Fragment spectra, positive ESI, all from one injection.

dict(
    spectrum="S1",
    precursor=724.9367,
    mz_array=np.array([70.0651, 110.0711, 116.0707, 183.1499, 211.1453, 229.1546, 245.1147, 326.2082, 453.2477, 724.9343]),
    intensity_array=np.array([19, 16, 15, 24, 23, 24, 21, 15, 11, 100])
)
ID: By mass alone: 116.0707 C5H10NO2+, 110.0711 C5H8N3+, 70.0651 C4H8N+. Elutes at 6.9 min.

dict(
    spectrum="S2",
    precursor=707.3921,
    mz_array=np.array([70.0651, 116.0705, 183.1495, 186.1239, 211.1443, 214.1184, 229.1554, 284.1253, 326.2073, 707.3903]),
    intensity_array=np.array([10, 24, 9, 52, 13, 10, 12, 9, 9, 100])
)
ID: By mass alone: 116.0705 C5H10NO2+, 70.0651 C4H8N+. Elutes at 6.5 min.

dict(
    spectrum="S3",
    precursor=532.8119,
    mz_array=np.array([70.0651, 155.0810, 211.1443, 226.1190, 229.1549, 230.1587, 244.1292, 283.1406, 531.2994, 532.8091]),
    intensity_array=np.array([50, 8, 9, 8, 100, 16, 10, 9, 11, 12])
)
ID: By mass alone: 155.0810 C7H11N2O2+, 70.0651 C4H8N+. Elutes at 6.8 min.

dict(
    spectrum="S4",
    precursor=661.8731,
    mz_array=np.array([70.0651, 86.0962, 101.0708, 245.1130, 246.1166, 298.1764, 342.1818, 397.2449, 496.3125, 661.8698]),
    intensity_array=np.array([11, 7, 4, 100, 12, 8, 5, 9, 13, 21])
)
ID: By mass alone: 86.0962 C5H12N+, 70.0651 C4H8N+. Elutes at 6.7 min.

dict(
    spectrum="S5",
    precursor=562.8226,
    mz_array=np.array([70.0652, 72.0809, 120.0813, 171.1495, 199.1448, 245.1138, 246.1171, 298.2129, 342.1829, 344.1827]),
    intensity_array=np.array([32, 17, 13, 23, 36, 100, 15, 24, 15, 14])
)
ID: By mass alone: 171.1495 C9H19N2O+, 72.0809 C4H10N+, 70.0652 C4H8N+. Elutes at 6.6 min.

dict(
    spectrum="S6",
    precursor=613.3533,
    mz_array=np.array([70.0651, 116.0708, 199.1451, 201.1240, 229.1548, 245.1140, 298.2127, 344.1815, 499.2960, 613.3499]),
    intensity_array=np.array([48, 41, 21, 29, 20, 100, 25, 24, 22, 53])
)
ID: By mass alone: 116.0708 C5H10NO2+, 70.0651 C4H8N+. Elutes at 6.8 min.

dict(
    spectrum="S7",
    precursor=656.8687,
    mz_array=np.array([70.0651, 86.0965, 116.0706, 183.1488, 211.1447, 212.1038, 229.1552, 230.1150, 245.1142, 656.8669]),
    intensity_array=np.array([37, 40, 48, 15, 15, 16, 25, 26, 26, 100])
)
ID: By mass alone: 116.0706 C5H10NO2+, 86.0965 C5H12N+, 70.0651 C4H8N+. Elutes at 6.7 min.

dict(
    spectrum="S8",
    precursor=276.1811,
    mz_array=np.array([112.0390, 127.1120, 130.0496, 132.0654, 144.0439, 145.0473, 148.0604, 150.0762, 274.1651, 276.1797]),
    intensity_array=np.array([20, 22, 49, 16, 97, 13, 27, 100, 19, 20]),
    assignment=["C5H6NO2+", "C8H15O+", "C5H8NO3+", "C5H10NO3+", "", "", "C5H10NO4+", "C5H12NO4+", "", "C13H26NO5+ precursor"]
)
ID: Tentative composition C13H26NO5+. Elutes at 7.0 min.

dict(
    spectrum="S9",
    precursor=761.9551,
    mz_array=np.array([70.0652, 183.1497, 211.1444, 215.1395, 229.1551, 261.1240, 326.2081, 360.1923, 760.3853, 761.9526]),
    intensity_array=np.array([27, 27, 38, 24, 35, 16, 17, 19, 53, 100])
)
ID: By mass alone: 70.0652 C4H8N+. Elutes at 6.8 min.

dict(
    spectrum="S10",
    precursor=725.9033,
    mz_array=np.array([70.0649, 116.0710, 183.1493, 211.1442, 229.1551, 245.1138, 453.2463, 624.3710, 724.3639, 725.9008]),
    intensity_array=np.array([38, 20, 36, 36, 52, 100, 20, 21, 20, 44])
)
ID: By mass alone: 116.0710 C5H10NO2+, 70.0649 C4H8N+. Elutes at 6.8 min.

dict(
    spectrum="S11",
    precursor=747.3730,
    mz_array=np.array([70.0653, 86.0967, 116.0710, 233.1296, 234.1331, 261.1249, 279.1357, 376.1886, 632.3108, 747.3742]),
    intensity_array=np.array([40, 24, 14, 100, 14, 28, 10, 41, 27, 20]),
    assignment=["C4H8N+", "C5H12N+", "C5H10NO2+", "", "", "C17H15N3+•", "C15H15N6+", "", "C37H40N6O4+•", "C39H51N6O9+ precursor"]
)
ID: Ion C39H51N6O9+, likely [M+H]+ of C39H50N6O9; structure open. Likely class: Polypeptides. Elutes at 6.6 min.
Chance of each structure for C39H50N6O9 [M+H]+: CC(C)CC(NC(=O)C(Cc1ccccc1)NC(=O)C1CCC(=O)N1)C(=O)N1CCCC1C(=O)NC(Cc1ccc(O)cc1)C(=O)N1CCCC1C(=O)O (in silico), p=16% | none of these, p=84%

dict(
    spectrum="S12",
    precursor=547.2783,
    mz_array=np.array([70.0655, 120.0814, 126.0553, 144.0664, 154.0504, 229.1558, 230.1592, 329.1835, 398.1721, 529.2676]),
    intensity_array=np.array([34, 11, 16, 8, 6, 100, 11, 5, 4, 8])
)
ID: By mass alone: 126.0553 C6H8NO2+, 70.0655 C4H8N+. Elutes at 6.5 min.

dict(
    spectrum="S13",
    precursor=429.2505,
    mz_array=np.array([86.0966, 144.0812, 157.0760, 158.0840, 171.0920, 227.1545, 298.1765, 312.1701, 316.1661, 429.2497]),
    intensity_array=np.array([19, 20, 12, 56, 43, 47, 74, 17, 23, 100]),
    assignment=["C5H12N+", "C10H10N+", "C10H9N2+", "C10H10N2+•", "C11H11N2+", "C15H19N2+", "C14H24N3O4+", "C18H22N3O2+", "C17H22N3O3+", "C23H33N4O4+ precursor"]
)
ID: Ion C23H33N4O4+, likely [M+H]+ of C23H32N4O4; structure open. Elutes at 6.8 min.

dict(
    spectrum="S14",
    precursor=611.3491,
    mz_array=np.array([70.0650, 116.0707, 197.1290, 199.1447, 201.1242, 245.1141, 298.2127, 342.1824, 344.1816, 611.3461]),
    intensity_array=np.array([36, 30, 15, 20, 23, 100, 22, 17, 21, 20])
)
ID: By mass alone: 116.0707 C5H10NO2+, 70.0650 C4H8N+. Elutes at 6.8 min.

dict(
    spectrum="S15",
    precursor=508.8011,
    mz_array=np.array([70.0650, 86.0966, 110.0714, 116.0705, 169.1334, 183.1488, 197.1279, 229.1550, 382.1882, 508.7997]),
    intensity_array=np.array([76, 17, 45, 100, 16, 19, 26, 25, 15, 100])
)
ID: By mass alone: 169.1334 C9H17N2O+, 116.0705 C5H10NO2+, 110.0714 C5H8N3+, 86.0966 C5H12N+, 70.0650 C4H8N+. Elutes at 6.5 min.

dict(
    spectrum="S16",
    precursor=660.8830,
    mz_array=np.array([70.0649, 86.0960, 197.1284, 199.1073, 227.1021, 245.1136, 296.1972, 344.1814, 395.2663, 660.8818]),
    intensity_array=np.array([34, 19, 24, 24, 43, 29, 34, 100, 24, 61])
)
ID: By mass alone: 86.0960 C5H12N+, 70.0649 C4H8N+. Elutes at 7.1 min.

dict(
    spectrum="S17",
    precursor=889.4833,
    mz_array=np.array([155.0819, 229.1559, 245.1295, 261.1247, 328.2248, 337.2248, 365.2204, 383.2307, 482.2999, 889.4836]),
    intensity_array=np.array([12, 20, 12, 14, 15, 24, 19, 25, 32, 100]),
    assignment=["C7H11N2O2+", "", "", "", "C17H26N7+", "", "", "C19H27N8O+", "C28H40N3O4+", "C46H65N8O10+ precursor"]
)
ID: Tentative composition C46H65N8O10+. Elutes at 6.5 min.

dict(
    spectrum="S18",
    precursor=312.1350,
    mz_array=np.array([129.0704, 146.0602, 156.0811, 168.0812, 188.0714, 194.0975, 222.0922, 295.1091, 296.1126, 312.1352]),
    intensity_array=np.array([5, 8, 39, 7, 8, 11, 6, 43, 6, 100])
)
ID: Tentative composition C17H18N3O3+. The call may need more than this one scan. Elutes at 6.6 min.

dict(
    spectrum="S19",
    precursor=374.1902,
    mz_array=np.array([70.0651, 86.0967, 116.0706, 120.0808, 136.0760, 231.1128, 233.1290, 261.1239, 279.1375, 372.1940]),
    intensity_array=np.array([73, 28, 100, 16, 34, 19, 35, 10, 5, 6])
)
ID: Formula candidates: C20H28N3O2S+, score 0.80. Top candidate: [M+H]+ of C20H27N3O2S. Under C20H28N3O2S+: main product ions: 279.1375 C19H19O2+, 233.1290 C13H17N2O2+, 231.1128 C13H15N2O2+, 136.0760 C8H10NO+, 120.0808 C8H10N+, 116.0706 C5H10NO2+, 86.0967 C5H12N+, 70.0651 C4H8N+. Elutes at 6.9 min.

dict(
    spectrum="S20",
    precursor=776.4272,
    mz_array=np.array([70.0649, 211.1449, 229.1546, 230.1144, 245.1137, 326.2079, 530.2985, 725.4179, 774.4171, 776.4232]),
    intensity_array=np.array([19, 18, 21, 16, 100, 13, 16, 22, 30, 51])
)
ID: By mass alone: 70.0649 C4H8N+. Elutes at 6.7 min.

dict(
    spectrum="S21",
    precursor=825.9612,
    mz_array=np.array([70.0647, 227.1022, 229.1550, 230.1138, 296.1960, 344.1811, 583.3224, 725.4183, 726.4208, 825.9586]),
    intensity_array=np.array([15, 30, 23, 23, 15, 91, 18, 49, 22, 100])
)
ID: By mass alone: 70.0647 C4H8N+. Elutes at 7.1 min.

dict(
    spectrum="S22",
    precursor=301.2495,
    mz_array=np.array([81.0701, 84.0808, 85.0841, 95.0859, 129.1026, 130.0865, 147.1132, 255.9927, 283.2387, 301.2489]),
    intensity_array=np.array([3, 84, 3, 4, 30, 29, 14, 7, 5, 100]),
    assignment=["", "C5H10N+", "", "C7H11+", "C6H13N2O+", "C6H12NO2+", "C6H15N2O2+", "", "C16H31N2O2+", "C16H33N2O3+ precursor"]
)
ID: [M+H]+ of C16H32N2O3; best candidate, uncertain: Lys-C10:0, CCCCCCCCCC(=O)NC(CCCCN)C(=O)O. Likely class: Carboxylic acids and derivatives. Elutes at 6.9 min.
Chance of each structure for C16H32N2O3 [M+H]+: Lys-C10:0, CCCCCCCCCC(=O)NC(CCCCN)C(=O)O, p=66% | none of these, p=34%

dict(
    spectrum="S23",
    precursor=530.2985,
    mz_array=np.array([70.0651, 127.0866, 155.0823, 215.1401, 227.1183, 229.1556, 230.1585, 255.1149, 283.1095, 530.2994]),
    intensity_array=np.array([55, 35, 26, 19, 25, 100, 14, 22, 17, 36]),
    assignment=["C4H8N+", "C6H11N2O+", "C7H11N2O2+", "", "C14H15N2O+", "", "", "", "C19H13N3+•", "C27H40N5O6+ precursor"]
)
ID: Ion C27H40N5O6+, likely [M+H]+ of C27H39N5O6; structure open. Likely class: Polypeptides. Elutes at 6.6 min.
Chance of each structure for C27H39N5O6 [M+H]+: CCC(C)C(NC(=O)C1CCCN1C(=O)C(Cc1ccccc1)NC(=O)C1CCCN1C(=O)CN)C(=O)O, p=49% | CC(C)CC(NC(=O)C1CCCN1C(=O)C(Cc1ccccc1)NC(=O)C1CCCN1C(=O)CN)C(=O)O, p=21% | none of these, p=30%

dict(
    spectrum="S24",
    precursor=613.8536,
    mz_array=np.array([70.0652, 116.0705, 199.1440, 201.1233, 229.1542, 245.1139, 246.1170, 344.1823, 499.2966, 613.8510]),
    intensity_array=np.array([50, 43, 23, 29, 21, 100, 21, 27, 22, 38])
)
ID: By mass alone: 116.0705 C5H10NO2+, 70.0652 C4H8N+. Elutes at 6.8 min.

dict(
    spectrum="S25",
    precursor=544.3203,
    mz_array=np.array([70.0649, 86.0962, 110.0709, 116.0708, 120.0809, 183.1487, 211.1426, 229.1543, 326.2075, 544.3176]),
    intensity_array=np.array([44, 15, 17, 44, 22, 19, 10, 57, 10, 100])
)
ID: By mass alone: 120.0809 C8H10N+, 116.0708 C5H10NO2+, 110.0709 C5H8N3+, 86.0962 C5H12N+, 70.0649 C4H8N+. Elutes at 6.7 min.

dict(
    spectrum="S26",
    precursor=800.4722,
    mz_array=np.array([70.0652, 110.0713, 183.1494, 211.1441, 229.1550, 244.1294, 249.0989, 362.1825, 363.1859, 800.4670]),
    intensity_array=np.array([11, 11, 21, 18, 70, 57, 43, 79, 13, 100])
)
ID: By mass alone: 110.0713 C5H8N3+, 70.0652 C4H8N+. Elutes at 6.5 min.

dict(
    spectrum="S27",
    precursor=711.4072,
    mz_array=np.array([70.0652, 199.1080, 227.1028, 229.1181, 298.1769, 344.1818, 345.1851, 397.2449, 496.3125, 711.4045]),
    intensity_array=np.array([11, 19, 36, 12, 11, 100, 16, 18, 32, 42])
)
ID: By mass alone: 70.0652 C4H8N+. Elutes at 7.1 min.

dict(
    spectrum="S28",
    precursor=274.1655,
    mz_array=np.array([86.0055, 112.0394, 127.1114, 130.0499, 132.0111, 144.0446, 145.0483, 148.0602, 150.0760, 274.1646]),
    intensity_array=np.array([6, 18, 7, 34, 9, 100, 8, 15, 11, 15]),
    assignment=["", "C5H6NO2+", "C8H15O+", "C5H8NO3+", "", "C9H6NO+", "", "C5H10NO4+", "C5H12NO4+", "C13H24NO5+ precursor"]
)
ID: Ion C13H24NO5+, likely [M+H]+ of C13H23NO5; structure open. Likely class: Carboxylic acids and derivatives. Elutes at 6.9 min.
Chance of each structure for C13H23NO5 [M+H]+: Glu-C8:0, CCCCCCCC(=O)NC(CCC(=O)O)C(=O)O, p=27% | none of these, p=73%

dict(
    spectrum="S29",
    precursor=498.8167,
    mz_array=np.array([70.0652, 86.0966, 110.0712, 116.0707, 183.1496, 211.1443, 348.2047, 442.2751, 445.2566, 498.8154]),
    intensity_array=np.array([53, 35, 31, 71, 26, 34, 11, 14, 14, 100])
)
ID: By mass alone: 116.0707 C5H10NO2+, 110.0712 C5H8N3+, 86.0966 C5H12N+, 70.0652 C4H8N+. Elutes at 6.6 min.

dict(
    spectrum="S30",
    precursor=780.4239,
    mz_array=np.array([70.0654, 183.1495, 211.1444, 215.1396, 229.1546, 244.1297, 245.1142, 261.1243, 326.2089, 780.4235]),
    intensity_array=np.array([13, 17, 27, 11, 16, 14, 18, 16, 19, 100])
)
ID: By mass alone: 70.0654 C4H8N+. Elutes at 6.9 min.

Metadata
Organism or sample type: Burkholderia
Mass spectrometer: impact
Genotype: wild type
Extract: solid-phase extraction
Strain: Burkholderia cenocepacia K56-2
Medium: LB
Dataset: Burkholderia trimethoprim LB
Repository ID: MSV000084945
